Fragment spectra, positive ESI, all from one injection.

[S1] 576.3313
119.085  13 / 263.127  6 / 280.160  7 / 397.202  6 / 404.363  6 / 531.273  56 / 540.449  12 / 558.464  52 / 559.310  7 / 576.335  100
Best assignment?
Neutral losses: C2H7N to 531.273. Fragments with one fitting formula: 119.085 C9H11+. No confident formula. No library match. tR 166 s.

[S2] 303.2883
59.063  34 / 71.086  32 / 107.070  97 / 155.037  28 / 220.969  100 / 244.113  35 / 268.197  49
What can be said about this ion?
Composition C18H39O3+; not identified further. Another ion of the same compound would help confirm this. tR 168 s.

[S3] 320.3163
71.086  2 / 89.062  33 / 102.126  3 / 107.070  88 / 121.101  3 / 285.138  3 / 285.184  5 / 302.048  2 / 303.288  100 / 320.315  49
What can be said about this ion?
[M+NH4]+ of C18H38O3; a weak lead is 2-(2-tetradecoxyethoxy)ethanol, CCCCCCCCCCCCCCOCCOCCO or something close to it. (p = 0.62). tR 168 s.
Peak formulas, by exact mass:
  107.070 C4H11O3+
  303.288 C18H39O3+ (NH3 lost)
  320.315 C18H42NO3+ precursor
Ranked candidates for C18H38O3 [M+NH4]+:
  2-(2-tetradecoxyethoxy)ethanol, CCCCCCCCCCCCCCOCCOCCO, p=0.62
  not listed, p=0.38

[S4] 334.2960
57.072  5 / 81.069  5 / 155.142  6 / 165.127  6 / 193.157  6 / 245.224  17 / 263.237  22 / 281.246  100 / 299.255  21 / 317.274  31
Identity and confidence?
[M+NH4]+ of C18H36O4; probably 9,10-Dihydroxystearic acid, CCCCCCCCC(O)C(O)CCCCCCCC(=O)O or a near isomer. Likely class: Fatty Acyls. (p = 0.72). tR 168 s.
Peak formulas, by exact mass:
  81.069 C6H9+
  155.142 C10H19O+
  165.127 C11H17O+
  263.237 C18H31O+ (H9NO3 lost)
  281.246 C18H33O2+ (2 H2O + NH3 lost)
Ranked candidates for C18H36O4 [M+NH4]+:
  9,10-Dihydroxystearic acid, CCCCCCCCC(O)C(O)CCCCCCCC(=O)O, p=0.72
  9,18-dihydroxyoctadecanoic acid, O=C(O)CCCCCCCC(O)CCCCCCCCCO, p=0.04
  6,7-dihydroxyoctadecanoic acid, CCCCCCCCCCCC(O)C(O)CCCCC(=O)O, p=0.03
  10,11-dihydroxy stearic acid, CCCCCCCC(O)C(O)CCCCCCCCC(=O)O, p=0.03
  not listed, p=0.18

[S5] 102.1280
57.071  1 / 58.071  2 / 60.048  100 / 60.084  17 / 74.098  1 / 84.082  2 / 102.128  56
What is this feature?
Tentative composition C6H16N+. tR 170 s.

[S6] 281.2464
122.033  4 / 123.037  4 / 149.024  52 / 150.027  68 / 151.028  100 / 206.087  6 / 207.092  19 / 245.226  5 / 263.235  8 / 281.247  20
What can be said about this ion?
Tentative composition C18H33O2+. Possibly formed in the source. Much of the strong signal is not assigned to this ion. tR 170 s.

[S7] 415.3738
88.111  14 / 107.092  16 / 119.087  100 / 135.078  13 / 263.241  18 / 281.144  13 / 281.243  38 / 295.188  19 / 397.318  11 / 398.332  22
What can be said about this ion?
No confident formula. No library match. tR 171 s.

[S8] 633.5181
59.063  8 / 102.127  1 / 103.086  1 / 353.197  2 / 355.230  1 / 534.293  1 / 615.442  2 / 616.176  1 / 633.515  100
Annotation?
Composition C38H69N2O5+; not identified further. Another ion of the same compound would help confirm this. tR 172 s.

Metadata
Source given for the study: Homo sapiens
Clinical group: Diabetic
Neuropathy: Neuropathy
Method: reversed-phase LC-MS QTOF positive mode
Title: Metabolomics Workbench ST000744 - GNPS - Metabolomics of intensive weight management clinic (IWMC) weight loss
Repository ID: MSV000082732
